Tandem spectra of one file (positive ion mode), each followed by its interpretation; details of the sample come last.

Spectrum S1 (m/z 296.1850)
121.029/0.03, 149.023/1.00 [C8H5O3+ (loss of C8H21NO)], 205.086/0.16, 279.159/0.16 [C16H23O4+ (loss of NH3)]
Interpretation: Likely Dibutyl phthalate, CCCCOC(=O)c1ccccc1C(=O)OCCCC or a close isomer (C16H22O4, [M+NH4]+). Class: Benzene and substituted derivatives. (p = 0.90). Retention time: 526 s.
Possible structures for C16H22O4 [M+NH4]+ (probability): Dibutyl phthalate, CCCCOC(=O)c1ccccc1C(=O)OCCCC 0.45 | Diisobutyl phthalate, CC(C)COC(=O)c1ccccc1C(=O)OCC(C)C 0.03 | none of these 0.52

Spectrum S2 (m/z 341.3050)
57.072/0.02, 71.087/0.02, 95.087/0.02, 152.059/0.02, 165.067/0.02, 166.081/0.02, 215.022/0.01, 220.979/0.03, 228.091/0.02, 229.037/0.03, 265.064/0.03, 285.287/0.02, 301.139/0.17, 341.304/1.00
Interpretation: Ion formula probably C21H41O3+. Retention time: 529 s.

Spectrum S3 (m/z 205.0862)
93.035/0.03, 121.030/0.07, 122.941/0.03, 149.023/1.00 [C8H5O3+ (loss of C4H8)], 163.969/0.13, 205.084/0.07 [precursor]
Interpretation: Likely Monobutyl phthalate, CCCCOC(=O)c1ccccc1C(=O)O or a close isomer (C12H14O4, [M+H-H2O]+). (p = 0.83). Retention time: 531 s.
Possible structures for C12H14O4 [M+H-H2O]+ (probability): Monobutyl phthalate, CCCCOC(=O)c1ccccc1C(=O)O 0.39 | none of these 0.61

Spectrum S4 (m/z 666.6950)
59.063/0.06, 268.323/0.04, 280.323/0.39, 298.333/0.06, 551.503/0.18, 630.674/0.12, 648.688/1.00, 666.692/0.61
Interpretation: Reads as inorganic or metal-containing ion. A better scan would help confirm this. (p = 0.57). Retention time: 533 s.

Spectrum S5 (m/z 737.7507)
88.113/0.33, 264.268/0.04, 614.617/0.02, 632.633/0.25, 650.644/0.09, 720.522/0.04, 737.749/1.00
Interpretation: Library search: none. Tentative formulas, best first: C47H97N2O3+ (score 0.33, explains 54%). Fragments with one fitting formula: 88.113 C5H14N+. Retention time: 533 s.

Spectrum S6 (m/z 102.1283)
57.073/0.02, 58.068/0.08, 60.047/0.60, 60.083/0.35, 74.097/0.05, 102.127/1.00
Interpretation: Ion formula probably C6H16N+. Retention time: 534 s.

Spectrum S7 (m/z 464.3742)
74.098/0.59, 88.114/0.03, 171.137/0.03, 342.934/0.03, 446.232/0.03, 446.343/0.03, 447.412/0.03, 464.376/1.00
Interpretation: Ion formula probably C28H50NO4+. A better scan would help confirm this. Retention time: 534 s.

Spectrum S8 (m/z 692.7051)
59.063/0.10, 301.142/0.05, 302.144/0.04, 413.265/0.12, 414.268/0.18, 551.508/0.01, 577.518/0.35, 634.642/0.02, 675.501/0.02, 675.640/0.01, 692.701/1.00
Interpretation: Ion formula probably C44H90N3O2+. Another ion of the same compound would help confirm this. Retention time: 535 s.

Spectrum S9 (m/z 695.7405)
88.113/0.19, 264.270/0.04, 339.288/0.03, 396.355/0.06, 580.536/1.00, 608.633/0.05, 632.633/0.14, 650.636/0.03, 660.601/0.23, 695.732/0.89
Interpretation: Reads as inorganic or metal-containing ion. (p = 0.80). Retention time: 535 s.

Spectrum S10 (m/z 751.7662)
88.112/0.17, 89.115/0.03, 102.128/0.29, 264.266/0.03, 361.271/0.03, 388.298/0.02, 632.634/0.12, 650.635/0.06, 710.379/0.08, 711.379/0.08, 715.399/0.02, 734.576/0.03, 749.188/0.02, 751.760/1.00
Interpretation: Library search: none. Tentative formulas, best first: C48H99N2O3+ (score 0.19, explains 43%). Fragments with one fitting formula: 102.128 C6H16N+, 88.112 C5H14N+. Retention time: 536 s.

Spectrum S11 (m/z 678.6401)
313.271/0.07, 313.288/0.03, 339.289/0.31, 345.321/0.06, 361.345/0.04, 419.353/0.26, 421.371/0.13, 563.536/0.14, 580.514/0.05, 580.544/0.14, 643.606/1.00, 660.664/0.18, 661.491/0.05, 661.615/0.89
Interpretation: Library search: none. Tentative formulas, best first: C43H84NO4+ (score 0.91, explains 58%). Top candidate: [M+NH4]+ of C43H80O4. Assuming C43H84NO4+: fragment formulas: 661.615 C43H81O4+, 643.606 C43H79O3+, 580.544 C40H70NO+, 421.371 C27H49O3+, 361.345 C25H45O+, 339.289 C21H39O3+. Losses from the precursor: NH3 to 661.615. Retention time: 542 s.

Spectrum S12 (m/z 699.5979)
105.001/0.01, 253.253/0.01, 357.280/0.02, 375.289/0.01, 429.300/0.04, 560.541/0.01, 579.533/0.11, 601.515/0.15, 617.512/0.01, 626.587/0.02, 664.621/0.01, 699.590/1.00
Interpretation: Reads as inorganic or metal-containing ion. (p = 0.80). Retention time: 542 s.

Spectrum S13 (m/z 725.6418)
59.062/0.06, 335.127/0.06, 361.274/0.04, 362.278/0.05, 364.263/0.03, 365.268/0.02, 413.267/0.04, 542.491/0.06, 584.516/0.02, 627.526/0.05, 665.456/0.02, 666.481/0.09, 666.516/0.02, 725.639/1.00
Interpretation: Ion formula C43H85N2O6+; adduct and structure open. Another ion of the same compound would help confirm this. Retention time: 545 s.

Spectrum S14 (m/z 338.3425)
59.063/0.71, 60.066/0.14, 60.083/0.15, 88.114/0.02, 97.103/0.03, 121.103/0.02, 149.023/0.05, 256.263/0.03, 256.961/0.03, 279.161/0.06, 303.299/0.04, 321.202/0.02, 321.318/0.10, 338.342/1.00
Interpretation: Ion formula probably C22H44NO+. This spectrum alone may not be enough to confirm it. Retention time: 549 s.

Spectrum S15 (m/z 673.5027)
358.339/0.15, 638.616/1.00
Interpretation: Reads as inorganic or metal-containing ion. A better scan would help confirm this. (p = 0.78). Retention time: 554 s.

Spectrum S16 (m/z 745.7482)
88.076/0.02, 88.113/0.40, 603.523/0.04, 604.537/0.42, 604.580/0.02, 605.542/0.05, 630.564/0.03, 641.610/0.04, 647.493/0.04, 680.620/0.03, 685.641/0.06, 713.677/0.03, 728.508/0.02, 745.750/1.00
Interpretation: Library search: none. Formula: undetermined. Fragments with one fitting formula: 88.113 C5H14N+, 88.076 C4H10NO+. Retention time: 555 s.

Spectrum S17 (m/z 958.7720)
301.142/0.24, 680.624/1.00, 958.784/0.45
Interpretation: Ion formula probably C56H105NNaO9+. Another ion of the same compound would help confirm this. Retention time: 556 s.

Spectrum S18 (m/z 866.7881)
549.488/0.51 [C35H65O4+], 551.504/0.78 [C35H67O4+], 567.493/0.04, 575.505/0.98, 577.519/0.68 [C37H69O4+], 579.532/0.04, 593.511/0.05 [C37H69O5+], 831.742/0.32 [C53H99O6+ (loss of H2O + NH3)], 849.756/0.20 [C53H101O7+ (loss of NH3)], 866.783/1.00 [precursor]
Interpretation: Ion formula C53H104NO7+; adduct and structure open. Class: Glycerolipids. (p = 0.98). Retention time: 561 s.

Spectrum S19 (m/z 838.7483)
523.477/0.05, 551.505/0.20 [C35H67O4+], 565.481/0.67 [C35H65O5+], 577.518/0.02, 593.512/0.09 [C37H69O5+], 653.551/0.21, 761.506/0.08, 773.543/0.08, 791.550/0.05, 821.730/0.06, 838.750/1.00 [precursor]
Interpretation: Ion formula probably C51H100NO7+. Retention time: 565 s.

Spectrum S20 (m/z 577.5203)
109.102/0.01 [C8H13+], 123.118/0.01 [C9H15+], 149.021/0.01, 149.133/0.01 [C11H17+], 197.080/0.16 [C10H13O4+], 265.249/0.01, 315.319/0.01, 413.274/0.01, 495.352/0.01, 526.896/0.02, 545.418/0.01, 559.427/0.01, 575.679/0.01, 577.519/1.00 [precursor]
Interpretation: Ion formula probably C37H69O4+. (p = 0.80). Retention time: 566 s.

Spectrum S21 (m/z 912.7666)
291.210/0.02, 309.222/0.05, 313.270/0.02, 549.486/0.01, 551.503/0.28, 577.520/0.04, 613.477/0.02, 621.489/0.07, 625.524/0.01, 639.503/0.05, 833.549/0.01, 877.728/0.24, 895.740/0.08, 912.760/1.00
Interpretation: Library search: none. Formula: undetermined. Losses from the precursor: NH3 to 895.740, H2O + NH3 to 877.728. Retention time: 568 s.

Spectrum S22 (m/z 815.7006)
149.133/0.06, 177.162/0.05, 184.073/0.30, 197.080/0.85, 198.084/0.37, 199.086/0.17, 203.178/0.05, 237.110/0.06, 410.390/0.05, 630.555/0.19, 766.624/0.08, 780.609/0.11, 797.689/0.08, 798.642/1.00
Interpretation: Ion formula probably C47H96N2O6P+. Retention time: 570 s.

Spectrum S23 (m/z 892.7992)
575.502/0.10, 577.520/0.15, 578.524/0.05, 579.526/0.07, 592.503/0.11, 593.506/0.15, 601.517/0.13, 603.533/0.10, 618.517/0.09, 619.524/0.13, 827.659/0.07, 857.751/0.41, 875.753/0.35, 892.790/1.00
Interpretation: Ion formula C55H106NO7+; adduct and structure open. Retention time: 571 s.

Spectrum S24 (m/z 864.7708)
547.471/0.02 [C35H63O4+], 549.486/0.12 [C35H65O4+], 551.503/0.12 [C35H67O4+], 565.482/0.19 [C35H65O5+], 573.489/0.03, 575.509/0.03, 577.518/0.18 [C37H69O4+], 591.498/0.53 [C37H67O5+], 593.513/0.04 [C37H69O5+], 601.519/0.02, 619.528/0.03 [C39H71O5+], 829.732/0.03 [C53H97O6+ (loss of H2O + NH3)], 847.735/0.24 [C53H99O7+ (loss of NH3)], 864.767/1.00 [precursor]
Interpretation: Ion formula probably C53H102NO7+. Retention time: 573 s.

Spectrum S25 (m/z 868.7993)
551.505/0.90 [C35H67O4+], 577.521/1.00, 578.525/0.03, 579.528/0.05, 595.532/0.05 [C37H71O5+], 833.754/0.17 [C53H101O6+ (loss of H2O + NH3)], 851.773/0.23 [C53H103O7+ (loss of NH3)], 868.801/0.90 [precursor]
Interpretation: Ion formula probably C53H106NO7+. Class: Glycerolipids. (p = 0.88). Retention time: 575 s.

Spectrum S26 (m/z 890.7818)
551.503/0.06 [C35H67O4+], 573.493/0.02, 575.505/0.06 [C37H67O4+], 577.521/0.21 [C37H69O4+], 591.499/0.44 [C37H67O5+], 603.538/0.07 [C39H71O4+], 617.515/0.31 [C39H69O5+], 619.529/0.03 [C39H71O5+], 855.751/0.02, 873.754/0.35 [C55H101O7+ (loss of NH3)], 890.786/1.00 [precursor]
Interpretation: Ion formula probably C55H104NO7+. Retention time: 575 s.

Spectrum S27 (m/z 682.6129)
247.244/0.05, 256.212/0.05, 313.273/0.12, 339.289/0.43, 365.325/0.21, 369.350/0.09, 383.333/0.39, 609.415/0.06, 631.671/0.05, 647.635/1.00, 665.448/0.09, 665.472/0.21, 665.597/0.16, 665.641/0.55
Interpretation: Ion formula C45H80NO3+; adduct and structure open. A better scan would help confirm this. Retention time: 577 s.

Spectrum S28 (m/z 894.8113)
577.519/1.00 [C37H69O4+], 603.534/0.35, 859.772/0.22 [C55H103O6+ (loss of H2O + NH3)], 877.784/0.14 [C55H105O7+ (loss of NH3)], 894.814/0.47 [precursor]
Interpretation: Ion formula probably C55H108NO7+. Retention time: 577 s.

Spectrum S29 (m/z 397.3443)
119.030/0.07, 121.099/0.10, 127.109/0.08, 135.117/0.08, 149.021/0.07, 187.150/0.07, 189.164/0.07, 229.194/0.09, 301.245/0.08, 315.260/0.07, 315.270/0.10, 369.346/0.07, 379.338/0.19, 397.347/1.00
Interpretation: Ion formula probably C28H45O+. Retention time: 579 s.

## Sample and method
Source: Mus musculus
Method: QTOF positive mode
Material: macrophages
Treatment: palmitate + oleate
Genotype: RAGE knockout
Dataset: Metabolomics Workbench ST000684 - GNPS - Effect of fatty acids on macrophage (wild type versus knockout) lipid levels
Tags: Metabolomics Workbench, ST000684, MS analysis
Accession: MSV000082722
